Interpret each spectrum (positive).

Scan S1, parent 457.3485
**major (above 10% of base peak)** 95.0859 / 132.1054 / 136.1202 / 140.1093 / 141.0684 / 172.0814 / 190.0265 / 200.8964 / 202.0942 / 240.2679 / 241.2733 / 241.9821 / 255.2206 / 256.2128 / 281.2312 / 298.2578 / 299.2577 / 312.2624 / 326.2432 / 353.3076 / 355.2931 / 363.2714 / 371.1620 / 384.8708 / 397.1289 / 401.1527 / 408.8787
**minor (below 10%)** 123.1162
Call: The ion is C25H49N2O3S+. This scan alone may not settle the call. Eluted at 8.5 min.

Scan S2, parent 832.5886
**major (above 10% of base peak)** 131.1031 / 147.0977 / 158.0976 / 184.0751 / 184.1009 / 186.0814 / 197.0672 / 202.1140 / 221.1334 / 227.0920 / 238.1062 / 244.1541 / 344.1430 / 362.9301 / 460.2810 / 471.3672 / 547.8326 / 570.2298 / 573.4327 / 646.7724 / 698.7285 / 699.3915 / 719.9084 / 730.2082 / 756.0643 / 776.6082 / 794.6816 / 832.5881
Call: The ion is C46H84NNaO8P+. This ion alone may not settle the call. Eluted at 8.6 min.

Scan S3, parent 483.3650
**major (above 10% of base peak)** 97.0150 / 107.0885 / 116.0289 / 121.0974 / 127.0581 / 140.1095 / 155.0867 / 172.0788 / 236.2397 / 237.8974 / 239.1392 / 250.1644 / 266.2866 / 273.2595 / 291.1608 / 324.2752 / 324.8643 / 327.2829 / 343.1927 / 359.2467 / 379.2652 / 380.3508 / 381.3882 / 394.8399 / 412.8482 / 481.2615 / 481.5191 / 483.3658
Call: Formula candidates: C27H51N2O3S+ (score 0.40, explains 49%). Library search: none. Eluted at 8.6 min.

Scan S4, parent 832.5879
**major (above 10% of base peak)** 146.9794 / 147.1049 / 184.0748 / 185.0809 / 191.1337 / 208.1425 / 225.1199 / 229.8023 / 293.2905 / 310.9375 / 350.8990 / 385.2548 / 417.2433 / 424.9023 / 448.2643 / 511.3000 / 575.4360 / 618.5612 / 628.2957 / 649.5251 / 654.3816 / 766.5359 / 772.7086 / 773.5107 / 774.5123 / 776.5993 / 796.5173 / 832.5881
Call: The ion is C46H84NNaO8P+. This ion alone may not settle the call. Eluted at 8.6 min.

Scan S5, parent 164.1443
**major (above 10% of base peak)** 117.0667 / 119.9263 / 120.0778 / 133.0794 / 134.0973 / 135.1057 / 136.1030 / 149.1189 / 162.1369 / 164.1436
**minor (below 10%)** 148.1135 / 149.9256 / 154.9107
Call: Likely formula C11H17N ([M+H]+, ion C11H18N+). This scan alone may not settle the call. Eluted at 8.6 min.
Annotated peaks: 148.1135 C10H14N+ (CH4 lost); 135.1057 C9H13N+•; 134.0973 C9H12N+ (C2H6 lost)

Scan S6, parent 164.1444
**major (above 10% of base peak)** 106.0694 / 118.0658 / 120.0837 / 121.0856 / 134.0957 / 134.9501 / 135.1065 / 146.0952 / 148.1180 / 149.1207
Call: The ion is C11H18N+. This scan alone may not settle the call. Much of the strong signal is not assigned to this ion. Eluted at 8.6 min.

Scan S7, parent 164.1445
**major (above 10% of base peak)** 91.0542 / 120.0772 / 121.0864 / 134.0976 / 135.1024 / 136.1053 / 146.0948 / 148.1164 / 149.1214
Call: The ion is C11H18N+. This scan alone may not settle the call. Much of the strong signal is not assigned to this ion. Eluted at 8.7 min.

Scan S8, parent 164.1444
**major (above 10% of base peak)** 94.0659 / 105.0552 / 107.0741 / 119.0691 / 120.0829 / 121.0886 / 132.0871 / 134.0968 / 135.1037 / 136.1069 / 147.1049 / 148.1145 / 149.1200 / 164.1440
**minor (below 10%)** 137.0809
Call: The ion is C11H18N+. This scan alone may not settle the call. Eluted at 8.8 min.

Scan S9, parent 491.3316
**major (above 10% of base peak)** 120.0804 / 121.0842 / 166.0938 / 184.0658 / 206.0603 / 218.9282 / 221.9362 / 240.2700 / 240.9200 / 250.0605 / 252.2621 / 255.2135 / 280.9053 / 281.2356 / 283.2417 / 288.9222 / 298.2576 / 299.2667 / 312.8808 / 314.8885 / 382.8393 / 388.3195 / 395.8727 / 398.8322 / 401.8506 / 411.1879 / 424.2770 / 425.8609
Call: The ion is C28H47N2O3S+. This scan alone may not settle the call. Much of the strong signal is not assigned to this ion. Eluted at 8.8 min.

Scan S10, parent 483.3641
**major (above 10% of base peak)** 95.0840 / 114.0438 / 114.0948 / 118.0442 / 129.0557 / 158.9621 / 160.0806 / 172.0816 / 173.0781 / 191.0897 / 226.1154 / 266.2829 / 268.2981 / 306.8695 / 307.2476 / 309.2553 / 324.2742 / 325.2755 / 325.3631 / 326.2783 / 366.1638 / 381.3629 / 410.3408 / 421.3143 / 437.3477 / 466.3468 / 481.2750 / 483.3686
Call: Formula: undetermined. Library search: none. Eluted at 8.8 min.

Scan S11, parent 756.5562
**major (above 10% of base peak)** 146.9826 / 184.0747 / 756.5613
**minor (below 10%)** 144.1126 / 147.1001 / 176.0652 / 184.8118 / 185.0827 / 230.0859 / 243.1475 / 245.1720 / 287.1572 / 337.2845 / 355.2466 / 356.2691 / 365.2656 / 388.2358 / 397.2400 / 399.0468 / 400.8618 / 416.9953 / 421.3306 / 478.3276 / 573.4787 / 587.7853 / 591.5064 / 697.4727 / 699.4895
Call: Tentatively the lipid PC 34:3 (C42H78NO8P, [M+H]+). Eluted at 8.9 min.
Annotated peaks: 756.5613 C42H79NO8P+ (precursor); 397.2400 C25H33O4+; 185.0827 C9H13O4+; 184.0747 C5H15NO4P+

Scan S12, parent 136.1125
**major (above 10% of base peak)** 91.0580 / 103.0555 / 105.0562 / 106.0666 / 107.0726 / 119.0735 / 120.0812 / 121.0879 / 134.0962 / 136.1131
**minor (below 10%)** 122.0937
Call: The ion is C9H14N+. This scan alone may not settle the call. Eluted at 9.0 min.

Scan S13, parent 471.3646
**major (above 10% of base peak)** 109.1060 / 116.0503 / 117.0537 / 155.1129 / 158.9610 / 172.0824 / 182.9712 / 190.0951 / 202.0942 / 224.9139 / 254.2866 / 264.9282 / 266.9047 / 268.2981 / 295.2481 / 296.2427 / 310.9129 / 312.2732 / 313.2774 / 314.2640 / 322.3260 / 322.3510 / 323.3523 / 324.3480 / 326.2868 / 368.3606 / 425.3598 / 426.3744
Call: Formula candidates: C26H51N2O3S+ (score 0.14, explains 35%). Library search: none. Eluted at 9.0 min.

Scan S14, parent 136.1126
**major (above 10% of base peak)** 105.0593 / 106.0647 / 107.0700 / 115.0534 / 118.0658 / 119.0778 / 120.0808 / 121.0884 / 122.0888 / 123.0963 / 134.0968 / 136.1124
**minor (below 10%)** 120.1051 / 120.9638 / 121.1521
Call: The ion is C9H14N+. This scan alone may not settle the call. Eluted at 9.0 min.
Annotated peaks: 136.1124 C9H14N+ (precursor); 121.0884 C8H11N+•; 120.0808 C8H10N+ (CH4 lost); 106.0647 C7H8N+ (C2H6 lost)

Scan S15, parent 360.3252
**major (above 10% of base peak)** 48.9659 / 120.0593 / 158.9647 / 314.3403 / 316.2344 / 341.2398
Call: Best ion formula, uncertain: C22H43NNaO+. This ion alone may not settle the call. Much of the strong signal is not assigned to this ion. Eluted at 9.1 min.

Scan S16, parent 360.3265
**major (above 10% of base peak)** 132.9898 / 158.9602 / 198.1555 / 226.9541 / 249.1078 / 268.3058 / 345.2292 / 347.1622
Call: The ion is C22H43NNaO+. This ion alone may not settle the call. Much of the strong signal is not assigned to this ion. Eluted at 9.1 min.

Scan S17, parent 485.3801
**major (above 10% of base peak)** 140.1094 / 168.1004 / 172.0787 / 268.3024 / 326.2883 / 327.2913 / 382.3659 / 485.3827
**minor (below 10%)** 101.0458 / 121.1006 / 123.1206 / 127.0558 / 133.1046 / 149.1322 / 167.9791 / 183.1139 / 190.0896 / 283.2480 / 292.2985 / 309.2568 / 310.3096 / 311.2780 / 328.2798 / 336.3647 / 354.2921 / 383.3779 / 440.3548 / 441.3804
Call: Likely formula C27H52N2O3S ([M+H]+, ion C27H53N2O3S+). Likely class: Carboxylic acids and derivatives. This scan alone may not settle the call. Eluted at 9.1 min.
Annotated peaks: 485.3827 C27H53N2O3S+ (precursor); 336.3647 C23H46N+; 326.2883 C20H40NS+; 311.2780 C20H39S+; 309.2568 C18H33N2O2+; 283.2480 C18H35S+; 268.3024 C18H38N+; 190.0896 C8H16NO2S+; 183.1139 C9H15N2O2+; 133.1046 C7H17S+; 127.0558 C10H7+

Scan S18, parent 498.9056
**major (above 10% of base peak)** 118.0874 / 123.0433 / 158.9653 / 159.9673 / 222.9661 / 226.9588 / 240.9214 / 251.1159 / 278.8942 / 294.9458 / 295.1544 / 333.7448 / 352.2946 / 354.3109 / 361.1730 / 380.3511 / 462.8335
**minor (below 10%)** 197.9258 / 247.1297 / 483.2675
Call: Likely inorganic or metal-containing ion. This scan alone may not settle the call. Eluted at 9.2 min.

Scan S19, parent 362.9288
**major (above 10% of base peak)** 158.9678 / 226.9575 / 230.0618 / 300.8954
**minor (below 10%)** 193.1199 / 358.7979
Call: Likely inorganic or metal-containing ion. Eluted at 9.3 min.

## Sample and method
Sample origin: Homo sapiens
Mass spectrometer: maXis
Preparation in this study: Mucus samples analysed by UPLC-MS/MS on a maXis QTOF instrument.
Material: sinus mucus
Dataset: CF sinusitis samples
Keywords: cystic fibrosis, sinusitis, sputum
Repository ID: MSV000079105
